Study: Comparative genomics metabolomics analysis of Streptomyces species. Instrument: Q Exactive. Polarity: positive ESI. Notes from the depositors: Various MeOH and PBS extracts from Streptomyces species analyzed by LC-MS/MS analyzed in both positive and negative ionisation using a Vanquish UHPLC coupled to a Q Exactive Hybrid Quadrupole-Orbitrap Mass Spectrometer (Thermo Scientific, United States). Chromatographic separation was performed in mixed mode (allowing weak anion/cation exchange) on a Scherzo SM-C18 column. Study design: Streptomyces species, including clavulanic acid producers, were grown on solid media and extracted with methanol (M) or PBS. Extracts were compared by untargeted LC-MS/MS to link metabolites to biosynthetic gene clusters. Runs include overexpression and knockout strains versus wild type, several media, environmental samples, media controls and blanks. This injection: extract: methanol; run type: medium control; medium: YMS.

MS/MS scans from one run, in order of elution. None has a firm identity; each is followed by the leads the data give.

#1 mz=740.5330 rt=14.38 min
VERY STRONG (above 60% of base peak): 109.1015 [C8H13+]	107.0858 [C8H11+] | STRONG (25-60%): 153.0909 [C9H13O2+]	185.1172 [C10H17O3+]	125.0962 [C8H13O+]	127.1118 [C8H15O+]	673.4666 [C40H65O8+ (CH9NO2 lost)]	123.0806 [C8H11O+] | MEDIUM (5-25%): 655.4553	133.1012 [C10H13+]	135.0804 [C9H11O+]	95.0859 [C7H11+]	263.1639 [C16H23O3+]	151.1116 [C10H15O+]	139.0753 [C8H11O2+]	111.0807 [C7H11O+]	149.0961 [C10H13O+]	93.0703 [C7H9+]	137.0960 [C9H13O+]	121.1013 [C9H13+]	167.1065 [C10H15O2+]	81.0704 [C6H9+]
Call: [M+NH4]+ of C41H70O10; a weak lead is Nigericin, (28S)-, COC1CC(CC2CCC(C)C(C(C)C(C)=O)O2)OC2(OC(C)(C3CCC(C)(C4OC(C5OC(O)(CO)C(C)CC5C)CC4C)O3)CC2C)C1C or something close to it.
Ranked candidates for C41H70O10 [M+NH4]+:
  Nigericin, (28S)-, COC1CC(CC2CCC(C)C(C(C)C(C)=O)O2)OC2(OC(C)(C3CCC(C)(C4OC(C5OC(O)(CO)C(C)CC5C)CC4C)O3)CC2C)C1C, p=10%
  Grisorixin methyl ester, COC(=O)C(C)C1OC(CC2CC(OC)C(C)C3(O2)OC(C)(C2CCC(C)(C4OC(C5OC(C)(O)C(C)CC5C)CC4C)O2)CC3C)CCC1C, p=3%
  something else, p=87%

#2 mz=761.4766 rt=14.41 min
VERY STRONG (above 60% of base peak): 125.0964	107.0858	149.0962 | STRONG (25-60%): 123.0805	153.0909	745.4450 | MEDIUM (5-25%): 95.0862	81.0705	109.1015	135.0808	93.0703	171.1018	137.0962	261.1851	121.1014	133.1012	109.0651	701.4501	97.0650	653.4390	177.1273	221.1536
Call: Fragments with one fitting formula: 171.1018 C9H15O3+, 149.0962 C10H13O+, 137.0962 C9H13O+, 135.0808 C9H11O+, 133.1012 C10H13+, 125.0964 C8H13O+, 123.0805 C8H11O+, 121.1014 C9H13+, 109.1015 C8H13+, 109.0651 C7H9O+, 107.0858 C8H11+, 97.0650 C6H9O+, 95.0862 C7H11+, 93.0703 C7H9+, 81.0705 C6H9+.

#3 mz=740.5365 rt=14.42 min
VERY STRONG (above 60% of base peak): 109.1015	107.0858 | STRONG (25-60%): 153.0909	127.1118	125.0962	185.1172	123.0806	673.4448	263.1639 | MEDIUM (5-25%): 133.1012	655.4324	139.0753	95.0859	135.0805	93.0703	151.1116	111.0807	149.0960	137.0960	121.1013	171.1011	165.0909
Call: Fragments with one fitting formula: 151.1116 C10H15O+, 149.0960 C10H13O+, 137.0960 C9H13O+, 135.0805 C9H11O+, 133.1012 C10H13+, 127.1118 C8H15O+, 125.0962 C8H13O+, 123.0806 C8H11O+, 121.1013 C9H13+, 111.0807 C7H11O+, 109.1015 C8H13+, 107.0858 C8H11+, 95.0859 C7H11+, 93.0703 C7H9+. Candidate ion formulas, none certain: C47H70N3O4+ 0.09.

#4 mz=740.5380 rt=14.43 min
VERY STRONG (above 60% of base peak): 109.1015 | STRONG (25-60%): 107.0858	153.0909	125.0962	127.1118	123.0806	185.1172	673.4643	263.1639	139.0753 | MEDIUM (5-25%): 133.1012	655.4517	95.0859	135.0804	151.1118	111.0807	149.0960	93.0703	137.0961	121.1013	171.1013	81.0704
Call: Fragments with one fitting formula: 151.1118 C10H15O+, 149.0960 C10H13O+, 137.0961 C9H13O+, 135.0804 C9H11O+, 133.1012 C10H13+, 127.1118 C8H15O+, 125.0962 C8H13O+, 123.0806 C8H11O+, 121.1013 C9H13+, 111.0807 C7H11O+, 109.1015 C8H13+, 107.0858 C8H11+, 95.0859 C7H11+, 93.0703 C7H9+, 81.0704 C6H9+. Candidate ion formulas, none certain: C45H75NO5P+ 0.11.

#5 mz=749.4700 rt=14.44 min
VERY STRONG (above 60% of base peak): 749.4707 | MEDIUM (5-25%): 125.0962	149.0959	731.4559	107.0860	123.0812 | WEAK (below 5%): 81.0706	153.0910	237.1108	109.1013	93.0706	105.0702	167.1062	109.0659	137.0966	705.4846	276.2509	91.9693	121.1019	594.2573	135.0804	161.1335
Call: Fragments with one fitting formula: 149.0959 C10H13O+, 137.0966 C9H13O+, 135.0804 C9H11O+, 125.0962 C8H13O+, 123.0812 C8H11O+, 109.1013 C8H13+, 107.0860 C8H11+, 105.0702 C8H9+.

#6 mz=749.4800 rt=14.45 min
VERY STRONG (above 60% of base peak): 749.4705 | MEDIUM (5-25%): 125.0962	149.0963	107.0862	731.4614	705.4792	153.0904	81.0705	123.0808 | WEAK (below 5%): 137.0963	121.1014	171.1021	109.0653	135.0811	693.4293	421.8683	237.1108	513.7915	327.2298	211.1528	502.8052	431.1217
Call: Fragments with one fitting formula: 171.1021 C9H15O3+, 149.0963 C10H13O+, 137.0963 C9H13O+, 135.0811 C9H11O+, 125.0962 C8H13O+, 123.0808 C8H11O+, 121.1014 C9H13+, 109.0653 C7H9O+, 107.0862 C8H11+, 81.0705 C6H9+.

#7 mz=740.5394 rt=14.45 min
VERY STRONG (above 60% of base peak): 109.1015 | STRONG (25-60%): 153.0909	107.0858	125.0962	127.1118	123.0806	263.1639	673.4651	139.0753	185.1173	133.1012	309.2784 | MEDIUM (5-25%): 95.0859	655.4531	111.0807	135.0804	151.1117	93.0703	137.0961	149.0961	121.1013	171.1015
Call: Fragments with one fitting formula: 171.1015 C9H15O3+, 151.1117 C10H15O+, 149.0961 C10H13O+, 137.0961 C9H13O+, 135.0804 C9H11O+, 133.1012 C10H13+, 127.1118 C8H15O+, 125.0962 C8H13O+, 123.0806 C8H11O+, 121.1013 C9H13+, 111.0807 C7H11O+, 109.1015 C8H13+, 107.0858 C8H11+, 95.0859 C7H11+, 93.0703 C7H9+.

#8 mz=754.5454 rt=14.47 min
VERY STRONG (above 60% of base peak): 109.1015 [C8H13+] | STRONG (25-60%): 107.0859 [C8H11+]	125.0962 [C8H13O+]	153.0910 [C9H13O2+]	127.1118 [C8H15O+]	133.1012 [C10H13+]	123.0806 [C8H11O+]	149.0961 [C10H13O+] | MEDIUM (5-25%): 121.1014 [C9H13+]	627.4255	95.0860 [C7H11+]	135.0805 [C9H11O+]	137.0961 [C9H13O+]	151.1118 [C10H15O+]	171.1016 [C9H15O3+]	93.0704 [C7H9+]	119.0857 [C9H11+]	111.0808 [C7H11O+]	81.0705 [C6H9+]	159.1169 [C12H15+]	109.0651 [C7H9O+]	207.1745 [C14H23O+]
Call: Best ion formula, uncertain: C42H76NO10+.

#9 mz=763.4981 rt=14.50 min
VERY STRONG (above 60% of base peak): 125.0963 [C8H13O+]	149.0961 [C10H13O+] | STRONG (25-60%): 107.0858 [C8H11+]	745.4473	153.0908 [C9H13O2+]	123.0807 [C8H11O+] | MEDIUM (5-25%): 121.1015 [C9H13+]	137.0964 [C9H13O+]	109.1016 [C8H13+]	95.0859 [C7H11+]	261.1854 [C17H25O2+]	93.0703 [C7H9+]	135.0807 [C9H11O+]	171.1031	151.1112 [C10H15O+]	321.2085	105.0702 [C8H9+]	159.1169 [C12H15+]	81.0706 [C6H9+]	119.0855 [C9H11+]	109.0653 [C7H9O+]	83.0860 [C6H11+]
Call: Best ion formula, uncertain: C43H71O11+.

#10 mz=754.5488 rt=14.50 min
VERY STRONG (above 60% of base peak): 107.0859 [C8H11+]	125.0963 [C8H13O+]	279.1591 [C16H23O4+]	153.0910 [C9H13O2+]	123.0806 [C8H11O+] | STRONG (25-60%): 109.1016 [C8H13+]	155.0703 [C8H11O3+]	149.0962 [C10H13O+]	135.0805 [C9H11O+]	671.4174	93.0704 [C7H9+]	95.0860 [C7H11+]	137.0961 [C9H13O+]	689.4266	111.0808 [C7H11O+]	171.1016 [C9H15O3+]	133.1011 [C10H13+]	121.1013 [C9H13+]	139.1118 [C9H15O+] | MEDIUM (5-25%): 109.0652 [C7H9O+]	81.0704 [C6H9+]	97.0652 [C6H9O+]
Call: Ion C42H76NO10+, likely [M+NH4]+ of C42H72O10; structure open.
Ranked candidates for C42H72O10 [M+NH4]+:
  CCC(C(=O)O)C1CCC(C)C(C(C)C(O)C(C)C(=O)C(CC)C2OC3(CCCC4(CCC(C)(C5CCC(O)(CC)C(C)O5)O4)O3)C(C)CC2C)O1, p=6%
  CCC(C=O)C1CCC(C)C(C(C)C(O)C(C)C(=O)C(CC)C2OC3(CCC(O)C4(CCC(C)(C5CCC(O)(CC)C(C)O5)O4)O3)C(C)CC2C)O1, p=6%
  something else, p=88%

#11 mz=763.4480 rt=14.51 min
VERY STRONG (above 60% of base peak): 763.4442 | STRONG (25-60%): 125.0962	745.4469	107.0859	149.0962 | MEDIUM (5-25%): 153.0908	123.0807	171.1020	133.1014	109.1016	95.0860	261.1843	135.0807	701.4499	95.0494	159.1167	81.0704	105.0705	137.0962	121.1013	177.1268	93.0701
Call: Fragments with one fitting formula: 171.1020 C9H15O3+, 159.1167 C12H15+, 149.0962 C10H13O+, 137.0962 C9H13O+, 135.0807 C9H11O+, 133.1014 C10H13+, 125.0962 C8H13O+, 123.0807 C8H11O+, 121.1013 C9H13+, 109.1016 C8H13+, 107.0859 C8H11+, 105.0705 C8H9+, 95.0860 C7H11+, 95.0494 C6H7O+, 93.0701 C7H9+, 81.0704 C6H9+.

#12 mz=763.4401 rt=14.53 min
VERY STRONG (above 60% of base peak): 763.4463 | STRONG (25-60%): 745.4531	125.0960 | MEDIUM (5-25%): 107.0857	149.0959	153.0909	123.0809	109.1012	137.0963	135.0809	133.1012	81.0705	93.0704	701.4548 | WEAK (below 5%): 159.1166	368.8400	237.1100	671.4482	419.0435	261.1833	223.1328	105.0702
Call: Fragments with one fitting formula: 159.1166 C12H15+, 149.0959 C10H13O+, 137.0963 C9H13O+, 135.0809 C9H11O+, 133.1012 C10H13+, 125.0960 C8H13O+, 123.0809 C8H11O+, 109.1012 C8H13+, 107.0857 C8H11+, 105.0702 C8H9+, 93.0704 C7H9+, 81.0705 C6H9+.

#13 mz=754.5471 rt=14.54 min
VERY STRONG (above 60% of base peak): 109.1015 [C8H13+]	107.0859 [C8H11+]	125.0963 [C8H13O+]	153.0910 [C9H13O2+] | STRONG (25-60%): 123.0807 [C8H11O+]	149.0962 [C10H13O+]	127.1118 [C8H15O+]	279.1590 [C16H23O4+]	135.0806 [C9H11O+]	110.1048	155.0702 [C8H11O3+]	133.1014 [C10H13+]	95.0860 [C7H11+]	93.0705 [C7H9+]	81.0705 [C6H9+]	109.0651 [C7H9O+] | MEDIUM (5-25%): 643.4464	661.4596	171.1021 [C9H15O3+]	121.1013 [C9H13+]	671.4271	111.0806 [C7H11O+]
Call: Ion C42H76NO10+, likely [M+NH4]+ of C42H72O10; structure open.

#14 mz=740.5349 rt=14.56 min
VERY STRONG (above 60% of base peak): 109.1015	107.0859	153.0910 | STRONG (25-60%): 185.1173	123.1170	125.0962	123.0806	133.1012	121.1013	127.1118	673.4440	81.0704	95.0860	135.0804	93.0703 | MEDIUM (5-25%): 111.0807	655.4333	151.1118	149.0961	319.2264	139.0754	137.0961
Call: Fragments with one fitting formula: 151.1118 C10H15O+, 149.0961 C10H13O+, 137.0961 C9H13O+, 135.0804 C9H11O+, 133.1012 C10H13+, 127.1118 C8H15O+, 125.0962 C8H13O+, 123.1170 C9H15+, 123.0806 C8H11O+, 121.1013 C9H13+, 111.0807 C7H11O+, 109.1015 C8H13+, 107.0859 C8H11+, 95.0860 C7H11+, 93.0703 C7H9+, 81.0704 C6H9+.

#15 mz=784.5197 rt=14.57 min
VERY STRONG (above 60% of base peak): 125.0962 [C8H13O+]	149.0961 [C10H13O+]	107.0858 [C8H11+] | STRONG (25-60%): 153.0909 [C9H13O2+]	123.0806 [C8H11O+] | MEDIUM (5-25%): 657.4354 [C39H61O8+ (C3H13NO4 lost)]	135.0804 [C9H11O+]	247.1690 [C16H23O2+]	171.1019 [C9H15O3+]	109.0651 [C7H9O+]	639.4252 [C39H59O7+ (C3H15NO5 lost)]	717.4560	81.0705 [C6H9+]	449.2892 [C26H41O6+]	109.1015 [C8H13+]	503.3360 [C30H47O6+]	95.0860 [C7H11+]	121.1014 [C9H13+]	133.1012 [C10H13+]	93.0703 [C7H9+]	699.4470 [C41H63O9+ (CH11NO3 lost)]	137.0961 [C9H13O+]
Call: [M+NH4]+ of C42H70O12; a weak lead is COC1CC(CC2CCC(C)C(C(C)C(=O)O)O2)OC2(OC(C)(C3CCC(C)(C4OC(C5OC(O)(COC(C)=O)C(C)CC5C)CC4C)O3)CC2C)C1C or something close to it.
Ranked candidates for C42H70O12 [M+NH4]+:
  COC1CC(CC2CCC(C)C(C(C)C(=O)O)O2)OC2(OC(C)(C3CCC(C)(C4OC(C5OC(O)(COC(C)=O)C(C)CC5C)CC4C)O3)CC2C)C1C, p=39%
  something else, p=61%

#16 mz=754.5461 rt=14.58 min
VERY STRONG (above 60% of base peak): 109.1015 [C8H13+] | STRONG (25-60%): 107.0859 [C8H11+]	153.0909 [C9H13O2+]	125.0963 [C8H13O+]	110.1048	127.1118 [C8H15O+]	643.4478	661.4579	123.0806 [C8H11O+] | MEDIUM (5-25%): 149.0960 [C10H13O+]	133.1012 [C10H13+]	135.0805 [C9H11O+]	95.0860 [C7H11+]	137.0961 [C9H13O+]	93.0704 [C7H9+]	151.1117 [C10H15O+]	171.1015 [C9H15O3+]	121.1013 [C9H13+]	81.0704 [C6H9+]	109.0650 [C7H9O+]	111.0807 [C7H11O+]	154.0944
Call: Ion C42H76NO10+, likely [M+NH4]+ of C42H72O10; structure open.

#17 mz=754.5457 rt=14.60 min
VERY STRONG (above 60% of base peak): 109.1015 [C8H13+] | STRONG (25-60%): 107.0859 [C8H11+]	153.0909 [C9H13O2+]	125.0963 [C8H13O+]	127.1119 [C8H15O+]	643.4468	110.1049	123.0806 [C8H11O+]	661.4590 | MEDIUM (5-25%): 133.1014 [C10H13+]	149.0960 [C10H13O+]	151.1119 [C10H15O+]	135.0807 [C9H11O+]	137.0963 [C9H13O+]	95.0860 [C7H11+]	93.0704 [C7H9+]	171.1015 [C9H15O3+]	109.0651 [C7H9O+]	81.0704 [C6H9+]	154.0943	108.0892	121.1014 [C9H13+]
Call: Ion C42H76NO10+, likely [M+NH4]+ of C42H72O10; structure open.

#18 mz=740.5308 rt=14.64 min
VERY STRONG (above 60% of base peak): 123.1170 [C9H15+] | STRONG (25-60%): 153.0909 [C9H13O2+]	107.0858 [C8H11+]	141.1273 [C9H17O+]	81.0704 [C6H9+]	125.0962 [C8H13O+]	673.4666 [C40H65O8+ (CH9NO2 lost)]	109.1015 [C8H13+]	123.0806 [C8H11O+]	655.4568 [C40H63O7+ (CH11NO3 lost)] | MEDIUM (5-25%): 121.1013 [C9H13+]	147.1167 [C11H15+]	135.0804 [C9H11O+]	95.0860 [C7H11+]	133.1012 [C10H13+]	93.0703 [C7H9+]	171.1020 [C9H15O3+]	165.1273 [C11H17O+]	459.3477 [C29H47O4+]	185.1172 [C10H17O3+]	740.5303 [C41H74NO10+ precursor]	137.0960 [C9H13O+]
Call: [M+NH4]+ of C41H70O10; a weak lead is Nigericin, (28S)-, COC1CC(CC2CCC(C)C(C(C)C(C)=O)O2)OC2(OC(C)(C3CCC(C)(C4OC(C5OC(O)(CO)C(C)CC5C)CC4C)O3)CC2C)C1C or something close to it.

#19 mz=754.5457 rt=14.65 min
VERY STRONG (above 60% of base peak): 109.1015 [C8H13+] | STRONG (25-60%): 107.0859 [C8H11+]	661.4589	127.1118 [C8H15O+]	153.0910 [C9H13O2+]	643.4483	110.1048	125.0961 [C8H13O+]	123.0807 [C8H11O+] | MEDIUM (5-25%): 133.1014 [C10H13+]	149.0962 [C10H13O+]	151.1117 [C10H15O+]	171.1016 [C9H15O3+]	135.0804 [C9H11O+]	128.1152	137.0962 [C9H13O+]	95.0860 [C7H11+]	447.3405	93.0704 [C7H9+]	81.0705 [C6H9+]	121.1015 [C9H13+]	154.0949
Call: Ion C42H76NO10+, likely [M+NH4]+ of C42H72O10; structure open.

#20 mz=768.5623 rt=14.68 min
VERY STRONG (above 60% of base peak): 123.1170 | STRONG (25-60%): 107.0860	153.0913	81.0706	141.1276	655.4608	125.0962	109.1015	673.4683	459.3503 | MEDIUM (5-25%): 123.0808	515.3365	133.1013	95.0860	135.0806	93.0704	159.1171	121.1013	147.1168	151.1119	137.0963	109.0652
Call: Fragments with one fitting formula: 159.1171 C12H15+, 153.0913 C9H13O2+, 151.1119 C10H15O+, 147.1168 C11H15+, 141.1276 C9H17O+, 137.0963 C9H13O+, 135.0806 C9H11O+, 133.1013 C10H13+, 125.0962 C8H13O+, 123.1170 C9H15+, 123.0808 C8H11O+, 121.1013 C9H13+, 109.1015 C8H13+, 109.0652 C7H9O+, 107.0860 C8H11+, 95.0860 C7H11+, 93.0704 C7H9+.

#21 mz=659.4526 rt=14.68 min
VERY STRONG (above 60% of base peak): 109.1015 [C8H13+] | STRONG (25-60%): 107.0859 [C8H11+]	127.1119 [C8H15O+] | MEDIUM (5-25%): 133.1012 [C10H13+]	153.0910 [C9H13O2+]	123.0806 [C8H11O+]	125.0962 [C8H13O+]	135.0806 [C9H11O+]	109.0651 [C7H9O+]	95.0860 [C7H11+]	151.1118 [C10H15O+]	81.0705 [C6H9+]	137.0962 [C9H13O+]	121.1013 [C9H13+]	149.0961 [C10H13O+]	249.1850 [C16H25O2+]	119.0857 [C9H11+]	111.0807 [C7H11O+]	207.1744 [C14H23O+]	93.0704 [C7H9+]	171.1016 [C9H15O3+]	105.0702 [C8H9+]
Call: Ion C39H63O8+, likely [M+H]+ of C39H62O8; structure open.
Ranked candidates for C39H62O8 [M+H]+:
  C=CC=CCCC1OC2CCC3(C)OC4C(O)CC5(C)OC(CCC=C(C)C(C)=CCO)C(C)CC5OC4CC3OC2CCC1(C)O, p=35%
  something else, p=65%

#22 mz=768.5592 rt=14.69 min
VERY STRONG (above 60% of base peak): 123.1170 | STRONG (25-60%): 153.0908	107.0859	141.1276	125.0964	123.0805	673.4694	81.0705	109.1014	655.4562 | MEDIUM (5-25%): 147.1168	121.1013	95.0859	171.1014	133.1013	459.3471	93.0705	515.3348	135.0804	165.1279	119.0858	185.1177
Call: Fragments with one fitting formula: 171.1014 C9H15O3+, 165.1279 C11H17O+, 147.1168 C11H15+, 141.1276 C9H17O+, 135.0804 C9H11O+, 133.1013 C10H13+, 125.0964 C8H13O+, 123.1170 C9H15+, 123.0805 C8H11O+, 121.1013 C9H13+, 119.0858 C9H11+, 109.1014 C8H13+, 107.0859 C8H11+, 95.0859 C7H11+, 93.0705 C7H9+, 81.0705 C6H9+.
